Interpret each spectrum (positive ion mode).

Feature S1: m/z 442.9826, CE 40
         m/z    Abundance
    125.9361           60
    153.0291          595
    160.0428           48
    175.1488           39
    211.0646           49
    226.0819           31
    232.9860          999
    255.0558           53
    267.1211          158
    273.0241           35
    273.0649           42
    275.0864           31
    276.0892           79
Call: Reads as inorganic or metal-containing ion. A better scan would help confirm this.

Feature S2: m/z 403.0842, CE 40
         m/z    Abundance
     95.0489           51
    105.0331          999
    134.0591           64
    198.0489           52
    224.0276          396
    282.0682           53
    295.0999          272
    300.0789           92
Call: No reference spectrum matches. Candidate ion formulas, none certain: C14H20N4O6PS+, score 0.19. Low-mass fragments fit 95.0489 C6H7O+.

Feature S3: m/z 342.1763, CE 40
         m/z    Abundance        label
     59.0494          155     C3H7O+
     84.0811          171
     85.0287          768    C4H5O2+
     87.0444          349    C4H7O2+
     91.0544           98      C7H7+
     93.0702          174      C7H9+
     95.0493          109     C6H7O+
    103.0393          999    C4H7O3+
    103.0758          168   C5H11O2+
    132.0115          127
    135.0808          188    C9H11O+
    148.1126          212
    163.0755          113 C10H11O2+ (C3H17NO7 lost)
    166.0866          218 C9H12NO2+ (C4H16O7 lost)
    166.1229          122 C10H16NO+ (C3H12O8 lost)
    196.0261          122
    211.1445          137
    297.1273          117
Call: Tentative composition C13H28NO9+.

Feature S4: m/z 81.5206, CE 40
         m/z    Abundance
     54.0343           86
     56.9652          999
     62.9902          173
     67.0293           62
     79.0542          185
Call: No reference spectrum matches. No formula scored well.

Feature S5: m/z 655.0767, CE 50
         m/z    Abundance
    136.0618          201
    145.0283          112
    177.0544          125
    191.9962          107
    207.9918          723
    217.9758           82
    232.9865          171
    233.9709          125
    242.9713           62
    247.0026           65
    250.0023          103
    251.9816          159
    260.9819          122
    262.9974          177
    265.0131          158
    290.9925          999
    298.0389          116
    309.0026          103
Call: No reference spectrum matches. No formula scored well. Low-mass fragments fit 136.0618 C5H6N5+.

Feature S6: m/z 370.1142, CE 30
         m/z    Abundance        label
    177.0551           55 C10H9O3+ (C6H11NO6 lost)
    178.0582           66
    194.0816          999 C10H12NO3+ (C6H8O6 lost)
    194.1173           49 C11H16NO2+ (C5H4O7 lost)
    194.1542           33
    208.0066          109
    273.0428           34
Call: Tentative composition C16H20NO9+.

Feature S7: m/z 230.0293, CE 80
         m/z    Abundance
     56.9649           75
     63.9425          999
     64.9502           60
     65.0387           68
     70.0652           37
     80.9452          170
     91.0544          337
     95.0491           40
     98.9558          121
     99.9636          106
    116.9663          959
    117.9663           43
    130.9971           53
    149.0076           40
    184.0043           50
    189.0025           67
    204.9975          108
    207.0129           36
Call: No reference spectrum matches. No formula scored well.

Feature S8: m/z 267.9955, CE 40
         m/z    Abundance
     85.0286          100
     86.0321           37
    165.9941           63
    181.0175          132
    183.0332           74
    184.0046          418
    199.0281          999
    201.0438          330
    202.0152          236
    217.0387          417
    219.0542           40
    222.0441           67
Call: Likely calcium adduct ion: CaC9H10NO4S+.

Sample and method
Study organism: Homo sapiens
Dataset: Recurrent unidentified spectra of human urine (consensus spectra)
